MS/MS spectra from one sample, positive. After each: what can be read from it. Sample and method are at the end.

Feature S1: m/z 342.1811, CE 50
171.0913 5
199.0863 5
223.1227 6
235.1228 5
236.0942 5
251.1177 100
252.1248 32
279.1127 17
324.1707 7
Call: Likely formula C19H23N3O3 ([M+H]+, ion C19H24N3O3+). Likely class: Azoles.
Annotated peaks: m/z 171.0913 C11H11N2+; m/z 199.0863 C12H11N2O+; m/z 223.1227 C15H15N2+; m/z 235.1228 C16H15N2+; m/z 251.1177 C16H15N2O+; m/z 279.1127 C17H15N2O2+; m/z 324.1707 C19H22N3O2+

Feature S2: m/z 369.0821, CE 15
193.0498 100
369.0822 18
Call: Tentative composition C16H17O10+.
Annotated peaks: m/z 193.0498 C10H9O4+; m/z 369.0822 C16H17O10+ (precursor)
Structure candidates for C16H16O10 [M+H]+, most likely first: Cc1cc(=O)oc2c(OC3OC(C(=O)O)C(O)C(O)C3O)c(O)ccc12 0.10; O=C(O)C1OC(OCc2cc(=O)oc3cc(O)ccc23)C(O)C(O)C1O 0.09; COc1cc2ccc(=O)oc2cc1OC1OC(C(=O)O)C(O)C(O)C1O (in silico) 0.07; something else 0.74

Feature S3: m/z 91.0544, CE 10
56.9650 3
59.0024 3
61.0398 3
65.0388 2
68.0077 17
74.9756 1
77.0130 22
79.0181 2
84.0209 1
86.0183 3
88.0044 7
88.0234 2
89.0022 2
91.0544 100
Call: Tentative composition C7H7+. May be an in-source fragment.

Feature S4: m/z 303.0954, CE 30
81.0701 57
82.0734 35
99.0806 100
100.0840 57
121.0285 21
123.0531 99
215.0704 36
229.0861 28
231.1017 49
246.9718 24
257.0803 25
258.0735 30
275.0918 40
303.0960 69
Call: Tentative composition C13H16N2NaO5+.
Annotated peaks: m/z 81.0701 C6H9+; m/z 99.0806 C6H11O+; m/z 121.0285 C7H5O2+; m/z 123.0531 C4H8N2NaO+; m/z 215.0704 C13H11O3+; m/z 258.0735 C12H13NNaO4+; m/z 303.0960 C13H16N2NaO5+ (precursor)

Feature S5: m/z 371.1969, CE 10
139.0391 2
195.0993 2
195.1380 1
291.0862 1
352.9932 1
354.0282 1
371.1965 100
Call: Tentative composition C21H27N2O4+.

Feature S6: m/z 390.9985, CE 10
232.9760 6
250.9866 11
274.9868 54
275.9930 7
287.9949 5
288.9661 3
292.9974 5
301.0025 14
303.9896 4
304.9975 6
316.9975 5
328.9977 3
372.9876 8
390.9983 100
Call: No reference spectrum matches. Candidate ion formulas, none certain: C13H13O10P2+ (score 0.50, explains 88%). Losses from the precursor: H2O to 372.9876, C3H2O3 to 304.9975.

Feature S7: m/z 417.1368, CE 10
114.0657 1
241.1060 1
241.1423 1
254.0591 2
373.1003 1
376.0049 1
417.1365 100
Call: Tentative composition C16H26NaO11+. This ion alone may not settle the call.

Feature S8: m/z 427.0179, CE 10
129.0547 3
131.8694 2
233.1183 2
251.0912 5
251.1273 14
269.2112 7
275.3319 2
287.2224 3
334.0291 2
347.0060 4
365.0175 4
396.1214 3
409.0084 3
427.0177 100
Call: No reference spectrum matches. No formula scored well. Losses from the precursor: H2O to 409.0084. Low-mass fragments fit 129.0547 C6H9O3+.

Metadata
Study organism: Homo sapiens
Study: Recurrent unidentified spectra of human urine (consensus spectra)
